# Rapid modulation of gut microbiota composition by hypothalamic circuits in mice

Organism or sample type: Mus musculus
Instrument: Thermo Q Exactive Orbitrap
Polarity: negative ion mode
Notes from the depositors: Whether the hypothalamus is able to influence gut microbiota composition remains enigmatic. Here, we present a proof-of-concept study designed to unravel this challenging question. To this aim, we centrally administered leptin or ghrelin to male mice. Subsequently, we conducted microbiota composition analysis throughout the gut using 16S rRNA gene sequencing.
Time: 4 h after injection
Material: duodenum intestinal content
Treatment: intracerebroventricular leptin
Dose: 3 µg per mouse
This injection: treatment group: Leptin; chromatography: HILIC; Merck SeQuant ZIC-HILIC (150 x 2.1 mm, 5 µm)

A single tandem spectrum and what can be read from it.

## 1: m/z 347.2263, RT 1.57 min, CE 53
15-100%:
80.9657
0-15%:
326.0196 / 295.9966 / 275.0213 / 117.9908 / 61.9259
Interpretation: Tentative formulas, best first: C18H35O4S-, score 0.21. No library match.
